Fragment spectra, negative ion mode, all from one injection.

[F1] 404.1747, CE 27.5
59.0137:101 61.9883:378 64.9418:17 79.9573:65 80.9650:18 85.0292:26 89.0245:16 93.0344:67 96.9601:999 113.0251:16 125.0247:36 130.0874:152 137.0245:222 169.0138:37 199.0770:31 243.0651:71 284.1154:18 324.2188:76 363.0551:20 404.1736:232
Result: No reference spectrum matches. Candidate ion formulas, none certain: C18H30NO7S- 0.86. Under C18H30NO7S-: fragment formulas: 324.2188 C18H30NO4-, 137.0245 C7H5O3-, 130.0874 C6H12NO2-, 96.9601 HO4S-, 93.0344 C6H5O-, 59.0137 C2H3O2-.

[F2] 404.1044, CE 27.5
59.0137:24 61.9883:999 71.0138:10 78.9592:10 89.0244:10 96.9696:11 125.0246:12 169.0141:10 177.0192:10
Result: Tentative composition C12H22NO14-.

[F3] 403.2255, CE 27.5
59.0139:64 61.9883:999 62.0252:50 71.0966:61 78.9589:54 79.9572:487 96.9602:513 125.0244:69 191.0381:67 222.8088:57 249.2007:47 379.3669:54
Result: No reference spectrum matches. No formula scored well. By mass alone: 125.0244 C6H5O3-, 59.0139 C2H3O2-.

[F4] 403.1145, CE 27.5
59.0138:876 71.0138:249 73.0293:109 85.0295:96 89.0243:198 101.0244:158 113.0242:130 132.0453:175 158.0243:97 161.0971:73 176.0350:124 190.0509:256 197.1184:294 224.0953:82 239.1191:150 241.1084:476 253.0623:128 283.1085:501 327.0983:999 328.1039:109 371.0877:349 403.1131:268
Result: Tentative composition C19H19N2O8-.
Fragment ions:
59.0138 = C2H3O2-
71.0138 = C3H3O2-
73.0293 = C3H5O2-
85.0295 = C4H5O2-
89.0243 = C3H5O3-
101.0244 = C4H5O3-
113.0242 = C5H5O3-
132.0453 = C8H6NO-
161.0971 = C11H13O-
176.0350 = C9H6NO3-
190.0509 = C10H8NO3-
239.1191 = C15H15N2O- (loss of C4H4O7)
253.0623 = C14H9N2O3- (loss of C5H10O5)
283.1085 = C16H15N2O3- (loss of C3H4O5)
327.0983 = C17H15N2O5- (loss of C2H4O3)
403.1131 = C19H19N2O8- precursor

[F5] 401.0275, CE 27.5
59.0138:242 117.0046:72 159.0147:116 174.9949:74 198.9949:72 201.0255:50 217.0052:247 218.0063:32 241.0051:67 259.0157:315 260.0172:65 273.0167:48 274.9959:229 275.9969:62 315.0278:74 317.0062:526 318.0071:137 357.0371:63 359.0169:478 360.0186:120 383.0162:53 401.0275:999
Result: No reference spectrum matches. Candidate ion formulas, none certain: C18H13N2O5S2- 0.52; C10H15ClN4O9P- 0.11. Top candidate: [M-H]- of C18H14N2O5S2. Under C18H13N2O5S2-: main product ions: 383.0162 C18H11N2O4S2-, 359.0169 C16H11N2O4S2-, 357.0371 C17H13N2O3S2-, 317.0062 C14H9N2O3S2-, 315.0278 C15H11N2O2S2-, 274.9959 C12H7N2O2S2-, 273.0167 C13H9N2OS2-, 59.0138 C2H3O2-. Losses from the precursor: H2O to 383.0162, C2H2O to 359.0169, CO2 to 357.0371, C3H2O3 to 315.0278.

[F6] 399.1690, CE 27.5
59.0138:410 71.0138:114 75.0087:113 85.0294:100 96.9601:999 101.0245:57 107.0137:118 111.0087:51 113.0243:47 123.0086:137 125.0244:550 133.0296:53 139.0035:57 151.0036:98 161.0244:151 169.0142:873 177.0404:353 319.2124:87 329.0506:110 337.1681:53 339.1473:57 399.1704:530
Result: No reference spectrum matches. No formula scored well. By mass alone: 125.0244 C6H5O3-, 111.0087 C5H3O3-, 101.0245 C4H5O3-, 85.0294 C4H5O2-, 75.0087 C2H3O3-, 71.0138 C3H3O2-, 59.0138 C2H3O2-.

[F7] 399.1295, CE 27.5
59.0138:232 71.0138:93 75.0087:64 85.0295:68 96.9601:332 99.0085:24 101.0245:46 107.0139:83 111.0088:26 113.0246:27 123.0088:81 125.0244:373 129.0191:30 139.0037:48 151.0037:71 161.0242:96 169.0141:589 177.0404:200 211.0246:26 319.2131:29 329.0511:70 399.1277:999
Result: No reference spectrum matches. No formula scored well. By mass alone: 125.0244 C6H5O3-, 101.0245 C4H5O3-, 85.0295 C4H5O2-, 75.0087 C2H3O3-, 71.0138 C3H3O2-, 59.0138 C2H3O2-.

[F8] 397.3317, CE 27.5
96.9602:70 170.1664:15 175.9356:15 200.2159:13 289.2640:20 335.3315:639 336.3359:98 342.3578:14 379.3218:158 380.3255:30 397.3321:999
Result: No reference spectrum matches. Candidate ion formulas, none certain: C24H45O4- 0.94. Top candidate: [M-H]- of C24H46O4. Under C24H45O4-: peaks explained: 379.3218 C24H43O3-, 335.3315 C23H43O-. Losses from the precursor: H2O to 379.3218.

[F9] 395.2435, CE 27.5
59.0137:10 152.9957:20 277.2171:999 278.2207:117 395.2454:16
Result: Tentative composition C22H35O6-.
Fragment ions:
277.2171 = C18H29O2- (loss of C4H6O4)
395.2454 = C22H35O6- precursor

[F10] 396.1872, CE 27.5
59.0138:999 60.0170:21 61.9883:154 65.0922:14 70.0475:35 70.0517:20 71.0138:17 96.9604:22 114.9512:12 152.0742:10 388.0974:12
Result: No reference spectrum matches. Candidate ion formulas, none certain: C16H30NO10- 0.76. By mass alone: 59.0138 C2H3O2-.

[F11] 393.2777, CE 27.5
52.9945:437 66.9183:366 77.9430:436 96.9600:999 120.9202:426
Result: Tentative composition C20H42O5P-. Some main peaks are unassigned, so the spectrum may be mixed.

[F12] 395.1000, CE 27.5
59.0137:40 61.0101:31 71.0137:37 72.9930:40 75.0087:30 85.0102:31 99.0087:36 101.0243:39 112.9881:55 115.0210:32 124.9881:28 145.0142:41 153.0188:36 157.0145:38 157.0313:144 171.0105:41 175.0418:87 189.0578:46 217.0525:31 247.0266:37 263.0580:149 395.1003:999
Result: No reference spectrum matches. No formula scored well. Losses from the precursor: C5H8O4 to 263.0580. By mass alone: 157.0145 C6H5O5-, 145.0142 C5H5O5-, 101.0243 C4H5O3-, 99.0087 C4H3O3-, 75.0087 C2H3O3-, 72.9930 C2HO3-, 71.0137 C3H3O2-, 59.0137 C2H3O2-.

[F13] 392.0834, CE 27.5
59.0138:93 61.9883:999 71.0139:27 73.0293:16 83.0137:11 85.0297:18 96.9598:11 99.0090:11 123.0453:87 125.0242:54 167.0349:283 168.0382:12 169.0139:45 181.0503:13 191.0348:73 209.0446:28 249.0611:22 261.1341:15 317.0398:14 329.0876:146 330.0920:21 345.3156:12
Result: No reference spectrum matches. No formula scored well. By mass alone: 125.0242 C6H5O3-, 123.0453 C7H7O2-, 59.0138 C2H3O2-.

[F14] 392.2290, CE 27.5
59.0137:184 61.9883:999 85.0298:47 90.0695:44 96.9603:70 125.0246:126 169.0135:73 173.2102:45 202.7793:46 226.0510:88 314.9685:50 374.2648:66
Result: Tentative composition C18H34NO8-.
Fragment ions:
59.0137 = C2H3O2-
85.0298 = C4H5O2-
125.0246 = C6H5O3-

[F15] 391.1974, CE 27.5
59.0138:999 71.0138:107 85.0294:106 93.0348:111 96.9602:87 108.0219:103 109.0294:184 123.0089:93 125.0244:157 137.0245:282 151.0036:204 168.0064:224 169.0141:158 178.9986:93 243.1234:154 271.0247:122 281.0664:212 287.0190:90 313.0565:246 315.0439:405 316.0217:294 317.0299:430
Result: Tentative composition C18H31O9-.
Fragment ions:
59.0138 = C2H3O2-
71.0138 = C3H3O2-
85.0294 = C4H5O2-
93.0348 = C6H5O-
108.0219 = C6H4O2-•
109.0294 = C6H5O2-
125.0244 = C6H5O3-
137.0245 = C7H5O3-
168.0064 = C7H4O5-•
169.0141 = C7H5O5-
243.1234 = C12H19O5- (loss of C6H12O4)

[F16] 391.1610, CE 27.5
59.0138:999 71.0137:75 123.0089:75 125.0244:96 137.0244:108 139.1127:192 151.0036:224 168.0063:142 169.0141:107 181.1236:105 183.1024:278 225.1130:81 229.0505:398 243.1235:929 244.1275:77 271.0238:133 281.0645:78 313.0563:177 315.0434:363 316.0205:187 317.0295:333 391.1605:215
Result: Tentative composition C17H27O10-.
Ranked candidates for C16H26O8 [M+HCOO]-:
0.10 Rehmapicroside, CC1=C(C(=O)O)C(C)(C)CCC1OC1OC(CO)C(O)C(O)C1O
0.10 Oleuropeic acid 8-O-glucoside, CC(C)(OC1OC(CO)C(O)C(O)C1O)C1CC=C(C(=O)O)CC1
0.80 other
Fragment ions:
59.0138 = C2H3O2-
71.0137 = C3H3O2-
125.0244 = C6H5O3-
137.0244 = C7H5O3-
139.1127 = C9H15O-
168.0063 = C7H4O5-•
169.0141 = C7H5O5-
181.1236 = C11H17O2-
183.1024 = C10H15O3-
225.1130 = C12H17O4- (loss of C5H10O6)
243.1235 = C12H19O5- (loss of C5H8O5)
391.1605 = C17H27O10- precursor

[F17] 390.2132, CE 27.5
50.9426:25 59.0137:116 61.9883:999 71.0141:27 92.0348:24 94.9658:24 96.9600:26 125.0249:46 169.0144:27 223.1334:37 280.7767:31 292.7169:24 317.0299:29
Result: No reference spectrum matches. Candidate ion formulas, none certain: C18H32NO8- 0.86. Under C18H32NO8-: peaks explained: 125.0249 C6H5O3-, 59.0137 C2H3O2-.

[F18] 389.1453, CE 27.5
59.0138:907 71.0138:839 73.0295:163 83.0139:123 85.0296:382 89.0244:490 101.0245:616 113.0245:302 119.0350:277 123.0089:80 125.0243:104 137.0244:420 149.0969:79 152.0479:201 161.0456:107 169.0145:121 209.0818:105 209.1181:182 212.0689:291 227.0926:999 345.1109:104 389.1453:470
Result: Tentatively COc1cc(CC(O)COC2OC(CO)C(O)C(O)C2O)cc(OC)c1O or a related isomer (C17H26O10, [M-H]-). Likely class: Fatty Acyls.
Ranked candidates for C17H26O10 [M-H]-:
0.22 COc1cc(CC(O)COC2OC(CO)C(O)C(O)C2O)cc(OC)c1O
0.07 Todatriol glucoside, COc1cc(CC(O)COC2OC(CO)C(O)C(O)C2O)cc(O)c1OC
0.71 other
Fragment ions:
59.0138 = C2H3O2-
71.0138 = C3H3O2-
73.0295 = C3H5O2-
83.0139 = C4H3O2-
85.0296 = C4H5O2-
89.0244 = C3H5O3-
101.0245 = C4H5O3-
113.0245 = C5H5O3-
119.0350 = C4H7O4-
125.0243 = C6H5O3-
137.0244 = C7H5O3-
149.0969 = C10H13O-
152.0479 = C8H8O3-•
161.0456 = C6H9O5-
169.0145 = C7H5O5-
209.0818 = C11H13O4- (loss of C6H12O6)
209.1181 = C12H17O3- (loss of C5H8O7)
212.0689 = C10H12O5-•
227.0926 = C11H15O5- (loss of C6H10O5)
389.1453 = C17H25O10- precursor

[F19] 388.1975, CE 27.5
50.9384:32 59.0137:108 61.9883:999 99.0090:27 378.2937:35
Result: Tentative composition C18H30NO8-.
Fragment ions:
59.0137 = C2H3O2-

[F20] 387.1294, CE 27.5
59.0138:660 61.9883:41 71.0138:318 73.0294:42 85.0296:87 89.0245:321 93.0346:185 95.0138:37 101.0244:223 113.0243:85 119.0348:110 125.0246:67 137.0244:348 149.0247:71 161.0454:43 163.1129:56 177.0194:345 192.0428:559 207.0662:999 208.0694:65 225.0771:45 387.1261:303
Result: Tentatively COc1cc(C(=O)CCOC2OC(CO)C(O)C(O)C2O)cc(OC)c1O or a related isomer (C17H24O10, [M-H]-).
Ranked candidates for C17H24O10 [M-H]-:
0.20 COc1cc(C(=O)CCOC2OC(CO)C(O)C(O)C2O)cc(OC)c1O
0.80 other
Fragment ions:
59.0138 = C2H3O2-
71.0138 = C3H3O2-
73.0294 = C3H5O2-
85.0296 = C4H5O2-
89.0245 = C3H5O3-
93.0346 = C6H5O-
101.0244 = C4H5O3-
113.0243 = C5H5O3-
119.0348 = C4H7O4-
125.0246 = C6H5O3-
137.0244 = C7H5O3-
149.0247 = C8H5O3-
161.0454 = C6H9O5-
163.1129 = C11H15O-
177.0194 = C9H5O4-
192.0428 = C10H8O4-•
207.0662 = C11H11O4- (loss of C6H12O6)
225.0771 = C11H13O5- (loss of C6H10O5)
387.1261 = C17H23O10- precursor

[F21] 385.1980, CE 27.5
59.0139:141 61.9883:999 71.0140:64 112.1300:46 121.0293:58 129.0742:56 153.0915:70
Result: Tentative composition C18H29N2O7-.
Fragment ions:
59.0139 = C2H3O2-
71.0140 = C3H3O2-
121.0293 = C7H5O2-
153.0915 = C9H13O2-

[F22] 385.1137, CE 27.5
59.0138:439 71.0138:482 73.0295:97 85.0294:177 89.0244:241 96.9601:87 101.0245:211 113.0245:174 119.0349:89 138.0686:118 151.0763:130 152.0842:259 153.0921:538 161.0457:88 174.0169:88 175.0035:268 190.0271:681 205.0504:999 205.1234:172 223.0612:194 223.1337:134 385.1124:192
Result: Ion C17H21O10-, likely [M-H]- of C17H22O10; structure open. Likely class: Cinnamic acids and derivatives.
Ranked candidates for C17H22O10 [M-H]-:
0.08 Sinapoylhexoside, COc1cc(C=CC(=O)OC2OC(CO)C(O)C(O)C2O)cc(OC)c1O
0.03 COc1cc(C=CC(=O)OC2C(CO)OC(O)C(O)C2O)cc(OC)c1O
0.03 COc1cc(C=CC(=O)OC2C(O)OC(CO)C(O)C2O)cc(OC)c1O (in silico)
0.86 other
Fragment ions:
59.0138 = C2H3O2-
71.0138 = C3H3O2-
73.0295 = C3H5O2-
85.0294 = C4H5O2-
89.0244 = C3H5O3-
101.0245 = C4H5O3-
113.0245 = C5H5O3-
119.0349 = C4H7O4-
138.0686 = C8H10O2-•
151.0763 = C9H11O2-
152.0842 = C9H12O2-•
153.0921 = C9H13O2-
161.0457 = C6H9O5-
190.0271 = C10H6O4-•
205.0504 = C11H9O4- (loss of C6H12O6)
205.1234 = C13H17O2- (loss of C4H4O8)
223.0612 = C11H11O5- (loss of C6H10O5)
223.1337 = C13H19O3- (loss of C4H2O7)
385.1124 = C17H21O10- precursor

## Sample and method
Species named by the depositors: Calliandra haematocephala
Instrument: Q Exactive
Title: Reference metabolome of Calliandra haematocephala, several tissues, redundant spectra removed
